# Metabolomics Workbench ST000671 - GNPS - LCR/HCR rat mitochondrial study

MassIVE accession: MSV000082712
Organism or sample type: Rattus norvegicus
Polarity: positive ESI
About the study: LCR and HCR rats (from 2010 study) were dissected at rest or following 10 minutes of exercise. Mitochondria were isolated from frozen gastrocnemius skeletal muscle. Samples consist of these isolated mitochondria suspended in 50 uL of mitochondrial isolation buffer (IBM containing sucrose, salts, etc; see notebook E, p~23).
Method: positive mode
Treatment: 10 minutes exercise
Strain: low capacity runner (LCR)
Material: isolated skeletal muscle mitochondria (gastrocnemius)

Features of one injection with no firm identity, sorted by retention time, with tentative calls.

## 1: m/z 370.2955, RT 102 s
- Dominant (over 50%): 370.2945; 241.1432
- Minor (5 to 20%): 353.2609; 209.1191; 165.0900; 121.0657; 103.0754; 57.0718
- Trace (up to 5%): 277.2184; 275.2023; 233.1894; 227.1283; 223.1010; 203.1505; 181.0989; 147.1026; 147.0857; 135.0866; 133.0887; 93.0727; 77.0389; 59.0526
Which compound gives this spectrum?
Likely COCCOCCOCCOc1ccc(C(C)(C)CC(C)(C)C)cc1 (C21H36O4, [M+NH4]+). (p = 0.74).
Peak formulas, by exact mass: 370.2945 C21H40NO4+ (precursor); 277.2184 C18H29O2+ (loss of C3H11NO2); 241.1432 C13H21O4+; 227.1283 C12H19O4+; 165.0900 C10H13O2+; 121.0657 C8H9O+; 103.0754 C5H11O2+
Possible structures for C21H36O4 [M+NH4]+ (probability): COCCOCCOCCOc1ccc(C(C)(C)CC(C)(C)C)cc1, p=0.74; none of these, p=0.26

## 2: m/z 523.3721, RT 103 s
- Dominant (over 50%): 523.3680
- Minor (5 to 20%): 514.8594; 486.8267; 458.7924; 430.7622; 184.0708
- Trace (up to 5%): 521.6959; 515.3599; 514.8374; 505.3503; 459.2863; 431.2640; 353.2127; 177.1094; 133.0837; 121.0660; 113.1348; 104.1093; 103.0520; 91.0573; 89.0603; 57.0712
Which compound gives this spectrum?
By mass alone: 121.0660 C8H9O+, 89.0603 C4H9O2+. No confident formula. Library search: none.

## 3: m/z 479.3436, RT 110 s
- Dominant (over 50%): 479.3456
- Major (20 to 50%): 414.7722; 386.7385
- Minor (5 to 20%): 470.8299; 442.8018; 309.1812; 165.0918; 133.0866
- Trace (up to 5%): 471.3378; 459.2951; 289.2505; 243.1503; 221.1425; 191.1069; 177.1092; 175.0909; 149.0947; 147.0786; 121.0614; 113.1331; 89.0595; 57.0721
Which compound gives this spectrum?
By mass alone: 133.0866 C6H13O3+, 113.1331 C8H17+, 89.0595 C4H9O2+. Often a marker: 133.0866 (polyethylene glycol unit), 89.0595 (polyethylene glycol unit); isomers are possible. No confident formula. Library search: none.

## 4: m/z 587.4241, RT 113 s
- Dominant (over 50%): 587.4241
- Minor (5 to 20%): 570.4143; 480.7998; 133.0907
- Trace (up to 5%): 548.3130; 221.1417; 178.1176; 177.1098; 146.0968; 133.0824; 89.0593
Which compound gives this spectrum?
By mass alone: 146.0968 C10H12N+, 89.0593 C4H9O2+. Often a marker: 89.0593 (polyethylene glycol unit); isomers are possible. No confident formula. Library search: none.

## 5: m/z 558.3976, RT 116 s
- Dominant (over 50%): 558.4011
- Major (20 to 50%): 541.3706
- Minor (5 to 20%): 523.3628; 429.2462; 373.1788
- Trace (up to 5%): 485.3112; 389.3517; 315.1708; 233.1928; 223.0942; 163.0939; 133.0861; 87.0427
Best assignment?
Neutral losses: NH3 to 541.3706, H2O + NH3 to 523.3628. No confident formula. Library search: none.

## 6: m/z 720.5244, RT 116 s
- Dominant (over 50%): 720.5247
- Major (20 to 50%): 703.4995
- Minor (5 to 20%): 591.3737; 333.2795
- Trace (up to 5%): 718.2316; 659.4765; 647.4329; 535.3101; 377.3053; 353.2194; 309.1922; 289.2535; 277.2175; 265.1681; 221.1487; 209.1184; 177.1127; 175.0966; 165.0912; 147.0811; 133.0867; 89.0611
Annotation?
Ion C38H74NO11+, likely [M+NH4]+ of C38H70O11; structure open. A better scan would help confirm this. (p = 0.87).
Peak formulas, by exact mass: 720.5247 C38H74NO11+ (precursor); 703.4995 C38H71O11+ (loss of NH3); 647.4329 C34H63O11+ (loss of C4H11N); 591.3737 C30H55O11+; 535.3101 C26H47O11+; 377.3053 C24H41O3+; 333.2795 C22H37O2+; 289.2535 C20H33O+

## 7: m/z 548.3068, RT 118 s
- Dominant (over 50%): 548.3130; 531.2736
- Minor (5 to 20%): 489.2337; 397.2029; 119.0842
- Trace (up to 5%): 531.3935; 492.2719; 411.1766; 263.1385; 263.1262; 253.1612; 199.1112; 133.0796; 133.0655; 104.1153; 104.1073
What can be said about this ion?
Neutral losses: C3H9N to 489.2337. By mass alone: 104.1073 C5H14NO+. No confident formula. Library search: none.

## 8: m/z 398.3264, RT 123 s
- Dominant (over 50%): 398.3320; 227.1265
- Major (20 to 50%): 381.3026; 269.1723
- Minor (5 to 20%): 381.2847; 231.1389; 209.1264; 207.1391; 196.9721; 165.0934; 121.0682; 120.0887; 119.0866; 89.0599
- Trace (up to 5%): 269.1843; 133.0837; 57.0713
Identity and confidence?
Neutral losses: NH3 to 381.3026. Candidate ion formulas, none certain: C23H44NO4+ (score 0.82, explains 41%). If C23H44NO4+: fragment formulas: 381.3026 C23H41O4+, 227.1265 C12H19O4+, 207.1391 C13H19O2+, 119.0866 C9H11+. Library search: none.

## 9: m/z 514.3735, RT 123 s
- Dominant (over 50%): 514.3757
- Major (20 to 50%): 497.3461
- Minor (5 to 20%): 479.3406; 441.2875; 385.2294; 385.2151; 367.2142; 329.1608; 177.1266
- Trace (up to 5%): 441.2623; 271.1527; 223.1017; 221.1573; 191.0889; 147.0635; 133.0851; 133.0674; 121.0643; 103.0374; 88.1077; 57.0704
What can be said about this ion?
Neutral losses: NH3 to 497.3461. By mass alone: 57.0704 C4H9+. No confident formula. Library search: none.

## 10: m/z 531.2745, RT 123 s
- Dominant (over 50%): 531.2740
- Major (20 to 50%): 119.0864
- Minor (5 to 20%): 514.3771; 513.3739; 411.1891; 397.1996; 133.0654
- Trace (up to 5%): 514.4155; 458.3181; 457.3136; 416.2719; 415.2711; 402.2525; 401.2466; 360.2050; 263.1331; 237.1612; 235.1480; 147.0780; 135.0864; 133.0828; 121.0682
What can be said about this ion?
Ion formula probably C33H39O6+. Another ion of the same compound would help confirm this. (p = 0.83).
Peak formulas, by exact mass: 531.2740 C33H39O6+ (precursor); 416.2719 C29H36O2+•; 401.2466 C28H33O2+; 397.1996 C24H29O5+; 235.1480 C18H19+; 133.0654 C9H9O+; 119.0864 C9H11+

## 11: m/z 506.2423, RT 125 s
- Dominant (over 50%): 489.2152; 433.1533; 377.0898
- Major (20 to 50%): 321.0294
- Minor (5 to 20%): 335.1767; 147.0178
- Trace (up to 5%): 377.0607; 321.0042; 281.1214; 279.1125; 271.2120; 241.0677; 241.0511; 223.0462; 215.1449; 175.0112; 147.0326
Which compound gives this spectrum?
Ion C23H42NO7P2+, likely [M+NH4]+ of C23H38O7P2; structure open. (p = 0.81).
Peak formulas, by exact mass: 489.2152 C23H39O7P2+ (loss of NH3); 433.1533 C19H31O7P2+ (loss of C4H11N); 377.0898 C15H23O7P2+; 321.0294 C11H15O7P2+
Possible structures for C23H38O7P2 [M+NH4]+ (probability): CC(C)(C)c1cc(C(C)(C)C)c(OP2OCC3(CO2)COP(=O)(O)OC3)c(C(C)(C)C)c1 (in silico), p=0.18; none of these, p=0.82

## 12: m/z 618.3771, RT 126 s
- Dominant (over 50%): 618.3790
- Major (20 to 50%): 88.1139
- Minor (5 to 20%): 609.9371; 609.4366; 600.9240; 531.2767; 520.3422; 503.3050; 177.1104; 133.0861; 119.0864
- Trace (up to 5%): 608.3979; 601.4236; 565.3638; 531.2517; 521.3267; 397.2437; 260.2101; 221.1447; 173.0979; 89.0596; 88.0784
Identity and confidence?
By mass alone: 119.0864 C9H11+, 89.0596 C4H9O2+. Often a marker: 89.0596 (polyethylene glycol unit); isomers are possible. No confident formula. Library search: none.

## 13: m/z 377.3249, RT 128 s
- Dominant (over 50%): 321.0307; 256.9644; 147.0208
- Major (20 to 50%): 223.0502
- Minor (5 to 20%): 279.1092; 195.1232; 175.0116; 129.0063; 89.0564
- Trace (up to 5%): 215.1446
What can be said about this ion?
Ion formula C21H45O5+; adduct and structure open. Another ion of the same compound would help confirm this.

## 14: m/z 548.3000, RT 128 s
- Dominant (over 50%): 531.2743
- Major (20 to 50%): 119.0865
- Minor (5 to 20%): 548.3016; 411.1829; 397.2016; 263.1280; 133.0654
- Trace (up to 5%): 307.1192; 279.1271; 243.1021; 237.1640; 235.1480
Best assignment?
Ion C33H42NO6+, likely [M+NH4]+ of C33H38O6; structure open. (p = 0.90).
Peak formulas, by exact mass: 548.3016 C33H42NO6+ (precursor); 531.2743 C33H39O6+ (loss of NH3); 411.1829 C24H27O6+; 397.2016 C24H29O5+; 307.1192 C16H19O6+; 263.1280 C15H19O4+; 133.0654 C9H9O+; 119.0865 C9H11+

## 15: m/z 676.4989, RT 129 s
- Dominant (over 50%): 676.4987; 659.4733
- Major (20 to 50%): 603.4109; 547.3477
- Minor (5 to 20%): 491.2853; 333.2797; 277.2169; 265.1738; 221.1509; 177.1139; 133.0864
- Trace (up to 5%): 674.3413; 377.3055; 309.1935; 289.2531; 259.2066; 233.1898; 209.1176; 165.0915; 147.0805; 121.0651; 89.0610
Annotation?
Ion C36H70NO10+, likely [M+NH4]+ of C36H66O10; structure open. Likely class: Benzene and substituted derivatives. (p = 0.89).
Peak formulas, by exact mass: 676.4987 C36H70NO10+ (precursor); 659.4733 C36H67O10+ (loss of NH3); 603.4109 C32H59O10+ (loss of C4H11N); 547.3477 C28H51O10+; 491.2853 C24H43O10+; 333.2797 C22H37O2+; 289.2531 C20H33O+; 277.2169 C18H29O2+; 233.1898 C16H25O+; 209.1176 C12H17O3+; 165.0915 C10H13O2+; 147.0805 C10H11O+; 121.0651 C8H9O+

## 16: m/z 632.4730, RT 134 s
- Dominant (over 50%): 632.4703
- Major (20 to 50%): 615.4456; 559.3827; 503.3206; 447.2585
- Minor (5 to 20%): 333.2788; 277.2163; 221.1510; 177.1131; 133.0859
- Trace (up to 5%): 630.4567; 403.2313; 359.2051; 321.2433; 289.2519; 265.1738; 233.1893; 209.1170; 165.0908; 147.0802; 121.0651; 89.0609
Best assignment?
Ion formula probably C34H66NO9+. (p = 0.69).
Peak formulas, by exact mass: 632.4703 C34H66NO9+ (precursor); 615.4456 C34H63O9+ (loss of NH3); 559.3827 C30H55O9+ (loss of C4H11N); 503.3206 C26H47O9+; 447.2585 C22H39O9+; 403.2313 C20H35O8+; 359.2051 C18H31O7+; 333.2788 C22H37O2+; 321.2433 C20H33O3+; 289.2519 C20H33O+; 277.2163 C18H29O2+; 233.1893 C16H25O+; 209.1170 C12H17O3+; 165.0908 C10H13O2+; 147.0802 C10H11O+; 121.0651 C8H9O+
Possible structures for C34H62O9 [M+NH4]+ (probability): CC(C)(C)CC(C)(C)c1ccc(OCCOCCOCCOCCOCCOCCOCCOCCO)c(C(C)(C)C)c1 (in silico), p=0.10; CC(C)(C)c1ccc(OCCOCCOCCOCCOCCOCCOCCOCCO)c(C(C)(C)C)c1C(C)(C)C, p=0.07; CC(C)(C)c1cc(C(C)(C)C)c(OCCOCCOCCOCCOCCOCCOCCOCCO)c(C(C)(C)C)c1 (in silico), p=0.03; none of these, p=0.80

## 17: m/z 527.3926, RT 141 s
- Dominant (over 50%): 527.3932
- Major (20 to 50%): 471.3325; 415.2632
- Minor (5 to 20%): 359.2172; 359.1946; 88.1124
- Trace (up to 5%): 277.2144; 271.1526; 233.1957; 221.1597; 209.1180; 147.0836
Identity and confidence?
Neutral losses: C4H8 to 471.3325. By mass alone: 88.1124 C5H14N+. No confident formula. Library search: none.

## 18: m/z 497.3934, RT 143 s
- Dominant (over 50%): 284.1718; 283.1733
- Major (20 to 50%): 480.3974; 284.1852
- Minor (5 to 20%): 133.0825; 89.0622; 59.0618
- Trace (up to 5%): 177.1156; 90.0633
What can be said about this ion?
Ion formula C28H53N2O5+; adduct and structure open. Another ion of the same compound would help confirm this.

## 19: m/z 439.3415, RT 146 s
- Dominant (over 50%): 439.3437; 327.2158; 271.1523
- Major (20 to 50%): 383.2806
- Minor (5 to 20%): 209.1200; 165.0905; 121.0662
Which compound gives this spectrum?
Ion C26H47O5+, likely [M+H]+ of C26H46O5; structure open. (p = 0.72).
Peak formulas, by exact mass: 439.3437 C26H47O5+ (precursor); 383.2806 C22H39O5+ (loss of C4H8); 327.2158 C18H31O5+; 271.1523 C14H23O5+; 165.0905 C10H13O2+
Possible structures for C26H46O5 [M+H]+ (probability): CCCCOCCOCCOCCOCCOc1ccc(C(C)(C)CC(C)(C)C)cc1 (in silico), p=0.14; none of these, p=0.86

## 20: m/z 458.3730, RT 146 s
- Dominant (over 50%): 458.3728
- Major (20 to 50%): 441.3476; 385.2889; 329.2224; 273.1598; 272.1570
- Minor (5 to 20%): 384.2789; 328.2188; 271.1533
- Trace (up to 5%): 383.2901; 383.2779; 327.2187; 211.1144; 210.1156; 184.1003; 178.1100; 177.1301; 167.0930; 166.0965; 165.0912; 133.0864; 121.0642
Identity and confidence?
Neutral losses: NH3 to 441.3476. Candidate ion formulas, none certain: C28H48N3O2+ (score 0.76, explains 59%). If C28H48N3O2+: main product ions: 441.3476 C28H45N2O2+, 329.2224 C20H29N2O2+, 273.1598 C16H21N2O2+, 166.0965 C8H12N3O+, 165.0912 C10H13O2+, 121.0642 C8H9O+. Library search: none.

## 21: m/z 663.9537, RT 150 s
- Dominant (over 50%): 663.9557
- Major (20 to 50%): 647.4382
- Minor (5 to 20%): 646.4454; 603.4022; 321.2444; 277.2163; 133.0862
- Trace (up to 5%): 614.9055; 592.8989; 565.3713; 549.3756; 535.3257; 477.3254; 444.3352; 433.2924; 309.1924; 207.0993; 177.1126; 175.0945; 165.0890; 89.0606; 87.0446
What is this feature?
By mass alone: 89.0606 C4H9O2+, 87.0446 C4H7O2+. No confident formula. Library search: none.

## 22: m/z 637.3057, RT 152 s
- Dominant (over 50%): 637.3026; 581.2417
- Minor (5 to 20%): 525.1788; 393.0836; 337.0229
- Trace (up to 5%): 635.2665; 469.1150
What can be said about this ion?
Ion formula probably C33H51O8P2+. Another ion of the same compound would help confirm this. (p = 0.75).
Peak formulas, by exact mass: 637.3026 C33H51O8P2+ (precursor); 581.2417 C29H43O8P2+ (loss of C4H8); 525.1788 C25H35O8P2+; 469.1150 C21H27O8P2+
